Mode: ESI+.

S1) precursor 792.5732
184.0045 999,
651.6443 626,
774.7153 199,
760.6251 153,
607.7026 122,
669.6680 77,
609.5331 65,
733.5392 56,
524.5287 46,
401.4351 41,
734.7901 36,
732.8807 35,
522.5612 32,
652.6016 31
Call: Fragment formulas: 733.5392 C40H78O9P+, 609.5331 C38H74O3P+. Tentative composition C42H83NO10P+. Much of the strong signal is not assigned to this ion. Eluted at 2967 s.

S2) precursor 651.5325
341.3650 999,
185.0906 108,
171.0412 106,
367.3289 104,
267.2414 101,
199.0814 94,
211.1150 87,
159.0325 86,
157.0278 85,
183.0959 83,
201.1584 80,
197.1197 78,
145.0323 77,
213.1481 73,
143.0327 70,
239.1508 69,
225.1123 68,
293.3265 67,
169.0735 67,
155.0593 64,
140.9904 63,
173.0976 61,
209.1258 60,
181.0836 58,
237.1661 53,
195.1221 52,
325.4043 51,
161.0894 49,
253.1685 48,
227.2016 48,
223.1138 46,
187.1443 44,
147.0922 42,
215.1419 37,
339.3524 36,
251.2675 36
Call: Composition C43H71O4+; not identified further. A better scan would help confirm this. Much of the strong signal is not assigned to this ion. Eluted at 2936 s.

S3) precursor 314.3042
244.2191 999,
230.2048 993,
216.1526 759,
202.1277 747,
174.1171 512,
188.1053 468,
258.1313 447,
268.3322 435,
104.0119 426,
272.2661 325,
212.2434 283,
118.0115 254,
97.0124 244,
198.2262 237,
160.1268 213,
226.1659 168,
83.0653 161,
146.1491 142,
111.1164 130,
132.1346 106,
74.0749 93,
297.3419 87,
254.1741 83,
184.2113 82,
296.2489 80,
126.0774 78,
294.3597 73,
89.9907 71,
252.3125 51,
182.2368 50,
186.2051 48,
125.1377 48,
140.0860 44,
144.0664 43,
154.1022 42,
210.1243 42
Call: Tentative composition C19H40NO2+. Much of the strong signal is not assigned to this ion. Eluted at 2892 s.

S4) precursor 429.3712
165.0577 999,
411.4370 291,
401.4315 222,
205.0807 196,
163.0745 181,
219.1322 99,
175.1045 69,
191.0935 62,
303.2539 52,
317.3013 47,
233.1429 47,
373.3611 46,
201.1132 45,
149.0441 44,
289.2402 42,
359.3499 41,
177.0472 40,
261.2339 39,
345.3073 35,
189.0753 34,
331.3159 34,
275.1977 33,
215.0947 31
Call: Composition C29H49O2+; not identified further. A better scan would help confirm this. Much of the strong signal is not assigned to this ion. Eluted at 2943 s.

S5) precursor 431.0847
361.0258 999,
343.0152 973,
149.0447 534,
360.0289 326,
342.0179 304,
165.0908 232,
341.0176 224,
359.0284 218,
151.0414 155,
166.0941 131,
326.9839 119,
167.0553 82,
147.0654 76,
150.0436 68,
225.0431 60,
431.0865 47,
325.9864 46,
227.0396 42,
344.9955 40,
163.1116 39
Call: Reads as metal adduct ion. Confidence 0.54. Eluted at 2999 s.

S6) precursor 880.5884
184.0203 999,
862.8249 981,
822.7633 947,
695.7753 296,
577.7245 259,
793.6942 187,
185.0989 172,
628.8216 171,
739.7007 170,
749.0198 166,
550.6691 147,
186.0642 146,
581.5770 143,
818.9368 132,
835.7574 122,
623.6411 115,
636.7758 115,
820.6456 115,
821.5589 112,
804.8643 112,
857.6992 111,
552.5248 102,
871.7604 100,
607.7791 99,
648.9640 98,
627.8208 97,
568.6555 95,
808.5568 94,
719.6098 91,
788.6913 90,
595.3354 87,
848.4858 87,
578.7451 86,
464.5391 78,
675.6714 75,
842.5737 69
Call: Tentatively the lipid PI 36:2 (C45H83O13P, [M+NH4]+). Much of the strong signal is not assigned to this ion. Eluted at 2930 s.

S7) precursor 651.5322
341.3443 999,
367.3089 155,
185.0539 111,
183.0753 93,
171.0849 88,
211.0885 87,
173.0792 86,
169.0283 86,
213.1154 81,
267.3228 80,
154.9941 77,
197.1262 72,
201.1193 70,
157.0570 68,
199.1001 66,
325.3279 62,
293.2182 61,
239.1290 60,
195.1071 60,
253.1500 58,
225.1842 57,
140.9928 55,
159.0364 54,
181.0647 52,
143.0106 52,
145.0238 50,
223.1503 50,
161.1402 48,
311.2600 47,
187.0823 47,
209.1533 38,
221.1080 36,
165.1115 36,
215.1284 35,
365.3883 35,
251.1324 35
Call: Composition C43H71O4+; not identified further. A better scan would help confirm this. Eluted at 2874 s.

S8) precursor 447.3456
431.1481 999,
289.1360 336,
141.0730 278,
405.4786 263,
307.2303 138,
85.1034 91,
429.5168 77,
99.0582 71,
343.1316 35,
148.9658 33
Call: Tentative composition C28H47O4+. Much of the strong signal is not assigned to this ion. Eluted at 2991 s.

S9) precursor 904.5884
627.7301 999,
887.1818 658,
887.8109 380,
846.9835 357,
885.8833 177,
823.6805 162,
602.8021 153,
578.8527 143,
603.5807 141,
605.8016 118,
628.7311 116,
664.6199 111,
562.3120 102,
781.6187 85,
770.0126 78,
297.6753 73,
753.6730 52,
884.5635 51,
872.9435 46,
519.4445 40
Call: Assigned ions: 664.6199 C42H82NO4+, 603.5807 C37H80O3P+, 562.3120 C27H49NO9P+. Tentative composition C47H87NO13P+. Much of the strong signal is not assigned to this ion. Eluted at 2924 s.

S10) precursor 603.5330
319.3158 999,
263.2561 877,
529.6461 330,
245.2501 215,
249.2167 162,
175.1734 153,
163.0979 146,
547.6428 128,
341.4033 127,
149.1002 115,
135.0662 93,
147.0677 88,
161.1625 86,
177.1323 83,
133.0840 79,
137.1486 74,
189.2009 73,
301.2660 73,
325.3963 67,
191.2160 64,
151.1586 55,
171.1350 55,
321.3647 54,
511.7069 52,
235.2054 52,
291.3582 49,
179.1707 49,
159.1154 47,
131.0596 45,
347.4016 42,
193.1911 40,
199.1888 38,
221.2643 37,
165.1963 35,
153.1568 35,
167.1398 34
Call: Tentative composition C39H71O4+. Much of the strong signal is not assigned to this ion. Eluted at 3009 s.

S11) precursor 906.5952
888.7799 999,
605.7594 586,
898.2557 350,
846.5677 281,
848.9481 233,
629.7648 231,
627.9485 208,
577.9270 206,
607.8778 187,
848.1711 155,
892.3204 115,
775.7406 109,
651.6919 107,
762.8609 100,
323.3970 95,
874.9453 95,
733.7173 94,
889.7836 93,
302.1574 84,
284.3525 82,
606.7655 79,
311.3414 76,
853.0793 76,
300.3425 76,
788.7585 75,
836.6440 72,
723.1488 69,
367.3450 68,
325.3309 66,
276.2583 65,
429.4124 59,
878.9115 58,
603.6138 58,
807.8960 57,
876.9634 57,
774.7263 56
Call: Tentative composition C47H87NO13P+. The selected precursor is its M+2 isotope peak. Eluted at 2918 s.

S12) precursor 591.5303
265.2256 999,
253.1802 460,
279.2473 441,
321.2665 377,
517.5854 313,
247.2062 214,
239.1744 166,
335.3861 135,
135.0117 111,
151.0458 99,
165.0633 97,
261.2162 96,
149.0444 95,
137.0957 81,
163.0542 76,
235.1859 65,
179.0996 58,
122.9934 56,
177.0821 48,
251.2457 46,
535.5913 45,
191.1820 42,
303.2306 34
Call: Composition C38H71O4+; not identified further. A better scan would help confirm this. Much of the strong signal is not assigned to this ion. Eluted at 3063 s.

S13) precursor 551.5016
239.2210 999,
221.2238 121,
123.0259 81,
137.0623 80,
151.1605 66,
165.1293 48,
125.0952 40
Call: Composition C35H67O4+; not identified further. A better scan would help confirm this. Much of the strong signal is not assigned to this ion. Eluted at 2871 s.

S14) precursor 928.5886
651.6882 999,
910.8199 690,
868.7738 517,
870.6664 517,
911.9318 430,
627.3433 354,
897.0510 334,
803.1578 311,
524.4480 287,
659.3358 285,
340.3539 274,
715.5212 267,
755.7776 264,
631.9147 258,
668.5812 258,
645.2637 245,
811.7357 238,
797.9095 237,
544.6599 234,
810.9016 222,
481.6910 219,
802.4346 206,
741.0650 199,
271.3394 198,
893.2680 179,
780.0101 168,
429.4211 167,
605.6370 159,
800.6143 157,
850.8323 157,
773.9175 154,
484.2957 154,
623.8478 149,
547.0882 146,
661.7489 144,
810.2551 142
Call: Main product ions: 668.5812 C40H78NO6+, 524.4480 C35H58NO2+. Tentative composition C49H87NO13P+. Much of the strong signal is not assigned to this ion. Eluted at 2879 s.

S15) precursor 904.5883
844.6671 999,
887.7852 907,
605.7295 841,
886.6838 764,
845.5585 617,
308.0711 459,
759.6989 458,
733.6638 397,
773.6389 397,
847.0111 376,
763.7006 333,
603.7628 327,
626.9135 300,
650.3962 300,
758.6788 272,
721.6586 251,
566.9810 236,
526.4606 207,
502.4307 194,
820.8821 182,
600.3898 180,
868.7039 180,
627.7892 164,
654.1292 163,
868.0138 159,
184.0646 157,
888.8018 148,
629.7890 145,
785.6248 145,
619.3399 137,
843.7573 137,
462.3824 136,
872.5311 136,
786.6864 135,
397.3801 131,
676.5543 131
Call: Fragments: 526.4606 C35H60NO2+, 397.3801 C29H49+. Tentative composition C47H87NO13P+. Much of the strong signal is not assigned to this ion. Eluted at 2995 s.

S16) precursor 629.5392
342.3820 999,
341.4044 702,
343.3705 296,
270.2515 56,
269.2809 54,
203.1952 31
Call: Tentative composition C41H71O4+. The selected precursor is its M+2 isotope peak. Eluted at 2916 s.

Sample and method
Organism or sample type: Papio anubis
MS platform: LTQ Orbitrap Velos (Thermo Scientific)
Material: fetal cardiac tissue
Project: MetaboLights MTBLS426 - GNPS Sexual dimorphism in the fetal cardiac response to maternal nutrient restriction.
